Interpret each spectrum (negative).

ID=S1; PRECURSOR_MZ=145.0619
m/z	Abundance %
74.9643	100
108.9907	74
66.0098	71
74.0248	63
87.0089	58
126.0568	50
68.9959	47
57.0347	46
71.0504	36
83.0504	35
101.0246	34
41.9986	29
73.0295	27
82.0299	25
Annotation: Likely formula C5H10N2O3 ([M-H]-, ion C5H9N2O3-). The spectrum may be mixed. Retention 280 s. CE 30.

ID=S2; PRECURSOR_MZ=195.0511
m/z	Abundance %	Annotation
176.8954	100
75.0088	100	C2H3O3-
195.0513	94	C6H11O7- precursor
129.0194	51	C5H5O4- (CH6O3 lost)
99.0088	29	C4H3O3- (C2H8O4 lost)
176.9274	25
59.0138	21	C2H3O2-
87.0089	18	C3H3O3-
71.0138	15	C3H3O2-
177.0403	12	C6H9O6- (H2O lost)
177.8955	12
89.0246	10	C3H5O3-
85.0297	10	C4H5O2-
178.0124	8
Annotation: [M-H]- of C6H12O7; probably Gluconic acid, O=C(O)C(O)C(O)C(O)C(O)CO or a near isomer. Likely class: Organooxygen compounds. The spectrum may be mixed. Retention 281 s. CE 30.
Ranked candidates for C6H12O7 [M-H]-: Gluconic acid, O=C(O)C(O)C(O)C(O)C(O)CO 0.86; something else 0.14

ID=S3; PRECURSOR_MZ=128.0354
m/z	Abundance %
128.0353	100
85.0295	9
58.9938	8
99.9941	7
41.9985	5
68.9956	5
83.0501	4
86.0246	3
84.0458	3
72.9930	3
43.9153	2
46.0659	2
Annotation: Composition C5H6NO3-; not identified further. Retention 281 s. CE 30.

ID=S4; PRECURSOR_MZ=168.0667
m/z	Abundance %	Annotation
168.0666	100	C8H10NO3- precursor
80.9652	76
124.0769	59	C7H10NO- (CO2 lost)
112.0404	56	C5H6NO2- (C3H4O lost)
98.0247	53	C4H4NO2- (C4H6O lost)
150.9713	52
148.9731	43
71.0138	33	C3H3O2- (C5H7NO lost)
140.0718	33	C7H10NO2- (CO lost)
41.9986	22	CNO-
74.0247	22	C2H4NO2- (C6H6O lost)
94.9807	20
68.9955	19
86.0246	19	C3H4NO2- (C5H6O lost)
Annotation: Best ion formula, uncertain: C8H10NO3-. The spectrum may be mixed. Retention 281 s. CE 30.

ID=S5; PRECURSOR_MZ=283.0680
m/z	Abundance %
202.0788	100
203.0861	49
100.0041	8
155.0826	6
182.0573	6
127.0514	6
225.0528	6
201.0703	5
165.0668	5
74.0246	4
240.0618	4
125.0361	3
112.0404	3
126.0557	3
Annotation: Fragments with one fitting formula: 127.0514 C5H7N2O2-, 100.0041 C3H2NO3-. No confident formula. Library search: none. The spectrum may be mixed. Retention 281 s. CE 30.

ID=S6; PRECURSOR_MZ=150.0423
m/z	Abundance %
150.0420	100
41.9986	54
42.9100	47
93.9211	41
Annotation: Best ion formula, uncertain: C5H4N5O-. The spectrum may be mixed. Retention 281 s. CE 30.

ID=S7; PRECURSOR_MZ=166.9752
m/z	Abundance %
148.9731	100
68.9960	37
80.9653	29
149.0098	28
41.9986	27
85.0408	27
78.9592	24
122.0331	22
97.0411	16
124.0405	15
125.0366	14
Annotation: No confident formula. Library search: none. Retention 281 s. CE 30.

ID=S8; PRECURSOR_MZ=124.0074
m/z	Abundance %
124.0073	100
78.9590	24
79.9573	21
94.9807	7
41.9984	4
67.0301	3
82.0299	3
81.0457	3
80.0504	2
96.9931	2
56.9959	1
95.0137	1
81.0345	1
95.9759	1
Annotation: [M-H]- of C2H7NO3S; best candidate, uncertain: Taurine, NCCS(=O)(=O)O. The spectrum may be mixed. Retention 282 s. CE 30.

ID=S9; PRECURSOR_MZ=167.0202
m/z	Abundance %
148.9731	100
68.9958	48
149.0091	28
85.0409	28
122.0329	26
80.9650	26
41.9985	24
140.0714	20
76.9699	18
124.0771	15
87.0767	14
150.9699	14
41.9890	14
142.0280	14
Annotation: Likely inorganic or metal-containing ion. This scan alone may not settle the call. The spectrum may be mixed. Retention 282 s. CE 30.

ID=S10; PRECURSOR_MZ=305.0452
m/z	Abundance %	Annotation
202.0788	100
128.0353	78	C5H6NO3-
160.0074	72	C5H6NO3S-
225.0519	71	C9H9N2O5- (CH4O2S lost)
74.0247	68	C2H4NO2-
203.0862	57
253.0462	51	C10H9N2O6- (H4OS lost)
165.0671	48	C8H9N2O2-
143.0463	37	C5H7N2O3-
113.0356	33	C4H5N2O2-
100.0040	31	C3H2NO3-
182.0934	30
153.0668	28	C7H9N2O2-
155.0827	27	C7H11N2O2-
Annotation: Best ion formula, uncertain: C10H13N2O7S-. Retention 282 s. CE 30.

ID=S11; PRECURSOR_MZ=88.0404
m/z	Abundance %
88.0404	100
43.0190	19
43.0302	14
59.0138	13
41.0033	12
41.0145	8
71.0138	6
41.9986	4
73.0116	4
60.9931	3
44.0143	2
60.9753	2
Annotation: Neutral losses: NH3 to 71.0138, CH3NO to 43.0190, C2H6O to 41.9986. Fragments with one fitting formula: 71.0138 C3H3O2-, 59.0138 C2H3O2-, 43.0190 C2H3O-, 41.0033 C2HO-. No confident formula. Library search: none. Retention 282 s. CE 30.

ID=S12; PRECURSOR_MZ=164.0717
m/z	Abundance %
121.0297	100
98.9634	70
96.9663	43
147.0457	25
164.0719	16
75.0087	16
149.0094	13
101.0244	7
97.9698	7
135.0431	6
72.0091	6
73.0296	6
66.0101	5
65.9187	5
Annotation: [M-H]- of C9H11NO2; a weak lead is Phenylalanine, NC(Cc1ccccc1)C(=O)O or something close to it. The spectrum may be mixed. Retention 282 s. CE 30.

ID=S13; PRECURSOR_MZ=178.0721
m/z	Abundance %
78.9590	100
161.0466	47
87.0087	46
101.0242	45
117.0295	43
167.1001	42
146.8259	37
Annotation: Likely formula C6H13NO5 ([M-H]-, ion C6H12NO5-). Some main peaks are unassigned, so the spectrum may be mixed. Retention 282 s. CE 30.

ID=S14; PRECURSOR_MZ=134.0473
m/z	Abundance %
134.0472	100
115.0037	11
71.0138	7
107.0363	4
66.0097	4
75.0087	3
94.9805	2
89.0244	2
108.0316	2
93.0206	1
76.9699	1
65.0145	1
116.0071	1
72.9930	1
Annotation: Composition C5H4N5-; not identified further. Retention 282 s. CE 30.

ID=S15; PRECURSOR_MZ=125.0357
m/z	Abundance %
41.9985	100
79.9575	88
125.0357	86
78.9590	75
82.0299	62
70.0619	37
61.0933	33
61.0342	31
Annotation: Likely formula C5H6N2O2 ([M-H]-, ion C5H5N2O2-). Retention 283 s. CE 30.

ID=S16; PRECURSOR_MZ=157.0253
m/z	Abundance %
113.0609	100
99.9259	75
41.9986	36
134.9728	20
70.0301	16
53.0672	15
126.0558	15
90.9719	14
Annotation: Best ion formula, uncertain: C5H5N2O4-. This scan alone may not settle the call. The spectrum may be mixed. Retention 283 s. CE 30.

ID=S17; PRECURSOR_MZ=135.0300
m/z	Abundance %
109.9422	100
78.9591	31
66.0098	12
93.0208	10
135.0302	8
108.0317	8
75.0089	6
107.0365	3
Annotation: Composition C4H7O5-; not identified further. Some main peaks are unassigned, so the spectrum may be mixed. The spectrum may be mixed. Retention 283 s. CE 30.

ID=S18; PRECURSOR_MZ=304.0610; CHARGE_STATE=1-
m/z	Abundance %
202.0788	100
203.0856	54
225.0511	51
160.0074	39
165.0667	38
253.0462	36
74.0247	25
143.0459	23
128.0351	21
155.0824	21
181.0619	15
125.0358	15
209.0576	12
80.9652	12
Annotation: Fragments with one fitting formula: 165.0667 C8H9N2O2-, 155.0824 C7H11N2O2-, 143.0459 C5H7N2O3-, 128.0351 C5H6NO3-, 125.0358 C5H5N2O2-, 74.0247 C2H4NO2-. No confident formula. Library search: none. Retention 283 s. CE 30.

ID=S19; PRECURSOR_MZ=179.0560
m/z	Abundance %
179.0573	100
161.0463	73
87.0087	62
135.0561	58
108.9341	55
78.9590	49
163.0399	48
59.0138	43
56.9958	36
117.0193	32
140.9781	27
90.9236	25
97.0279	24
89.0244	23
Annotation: Composition C6H11O6-; not identified further. The spectrum may be mixed. Retention 284 s. CE 30.

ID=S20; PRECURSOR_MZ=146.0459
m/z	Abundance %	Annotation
66.0098	100
129.0192	80	C5H5O4- (NH3 lost)
87.0088	79	C3H3O3- (C2H5NO lost)
57.0345	61	C3H5O- (C2H3NO3 lost)
119.0240	51
85.0296	51	C4H5O2- (CH3NO2 lost)
92.0133	35
108.9904	35
74.0248	30	C2H4NO2- (C3H4O2 lost)
74.9645	28
68.9959	27
128.0720	24
101.0245	24	C4H5O3- (CH3NO lost)
146.0478	23
Annotation: Composition C5H8NO4-; not identified further. Retention 284 s. CE 30.

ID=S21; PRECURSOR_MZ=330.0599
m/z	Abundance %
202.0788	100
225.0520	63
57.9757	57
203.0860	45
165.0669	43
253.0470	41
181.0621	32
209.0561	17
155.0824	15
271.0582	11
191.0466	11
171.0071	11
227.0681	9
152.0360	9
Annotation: Fragments with one fitting formula: 155.0824 C7H11N2O2-. No confident formula. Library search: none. Retention 285 s. CE 30.

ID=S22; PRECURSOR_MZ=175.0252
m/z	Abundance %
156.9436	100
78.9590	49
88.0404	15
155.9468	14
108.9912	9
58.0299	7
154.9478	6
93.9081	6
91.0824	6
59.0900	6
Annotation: Likely inorganic or metal-containing ion. Retention 285 s. CE 30.

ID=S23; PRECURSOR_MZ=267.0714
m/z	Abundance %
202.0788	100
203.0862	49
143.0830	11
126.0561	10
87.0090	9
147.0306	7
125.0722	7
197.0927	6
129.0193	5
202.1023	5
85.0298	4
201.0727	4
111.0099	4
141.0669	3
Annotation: Composition C9H15O9-; not identified further. This scan alone may not settle the call. Some main peaks are unassigned, so the spectrum may be mixed. The spectrum may be mixed. Retention 285 s. CE 30.

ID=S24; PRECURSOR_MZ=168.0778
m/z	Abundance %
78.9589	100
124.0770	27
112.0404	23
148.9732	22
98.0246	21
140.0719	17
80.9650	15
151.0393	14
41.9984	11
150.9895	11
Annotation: Best ion formula, uncertain: C7H10N3O2-. The spectrum may be mixed. Retention 286 s. CE 30.

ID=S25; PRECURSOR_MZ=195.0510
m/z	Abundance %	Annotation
75.0087	100	C2H3O3-
176.8953	97
195.0513	96	C6H11O7- precursor
129.0193	49	C5H5O4- (CH6O3 lost)
176.9281	37
99.0087	32	C4H3O3- (C2H8O4 lost)
96.9696	30
59.0138	29	C2H3O2-
87.0087	16	C3H3O3-
89.0243	14	C3H5O3-
177.0402	13	C6H9O6- (H2O lost)
177.8949	11
78.9590	10
85.0294	10	C4H5O2-
Annotation: [M-H]- of C6H12O7; probably Gluconic acid, O=C(O)C(O)C(O)C(O)C(O)CO or a near isomer. Likely class: Organooxygen compounds. The spectrum may be mixed. Retention 286 s. CE 30.
Ranked candidates for C6H12O7 [M-H]-: Gluconic acid, O=C(O)C(O)C(O)C(O)C(O)CO 0.84; something else 0.16

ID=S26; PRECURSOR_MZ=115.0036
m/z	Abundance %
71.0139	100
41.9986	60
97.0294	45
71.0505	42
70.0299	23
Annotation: Composition C4H3O4-; not identified further. The spectrum may be mixed. Retention 286 s. CE 30.

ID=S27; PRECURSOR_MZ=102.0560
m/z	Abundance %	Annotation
57.0345	100	C3H5O- (CH3NO lost)
59.0138	17	C2H3O2- (C2H5N lost)
102.0562	14	C4H8NO2- precursor
58.0378	9
73.0408	6
73.0295	4	C3H5O2- (CH3N lost)
41.9985	2
Annotation: Likely formula C4H9NO2 ([M-H]-, ion C4H8NO2-). The spectrum may be mixed. Retention 286 s. CE 30.

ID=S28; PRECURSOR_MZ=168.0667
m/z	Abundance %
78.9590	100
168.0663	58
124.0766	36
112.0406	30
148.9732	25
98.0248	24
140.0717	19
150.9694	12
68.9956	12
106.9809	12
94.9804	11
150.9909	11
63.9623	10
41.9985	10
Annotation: Best ion formula, uncertain: C8H10NO3-. Retention 286 s. CE 30.

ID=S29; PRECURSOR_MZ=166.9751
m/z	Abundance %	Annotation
78.9591	100	O3P- (C3H4O3 lost)
148.9735	27
68.9958	13
122.9854	9	C2H4O4P- (CO2 lost)
122.0333	7
138.9803	7	C2H4O5P- (CO lost)
97.0409	6
85.0409	6
41.9986	6
149.0098	5
76.9701	4
139.0507	4
124.0769	4
94.9811	3
Annotation: Likely formula C3H5O6P ([M-H]-, ion C3H4O6P-). Likely class: Organic phosphoric acids and derivatives. Retention 287 s. CE 30.
Ranked candidates for C3H5O6P [M-H]-: Phosphoenolpyruvate, C=C(OP(=O)(O)O)C(=O)O 0.10; O=C1OP(=O)(O)OCC1O (in silico) 0.05; O=P12OC(CO)C(O)(O1)O2 0.04; something else 0.81

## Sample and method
Instrument: Thermo Orbitrap Exploris 120
Run type: pooled QC
Run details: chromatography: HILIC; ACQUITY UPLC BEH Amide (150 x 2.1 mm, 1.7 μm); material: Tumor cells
Project: Comparative Untargeted Metabolomics of TIGAR-Knockout and Control HT29 CL.16E Cells
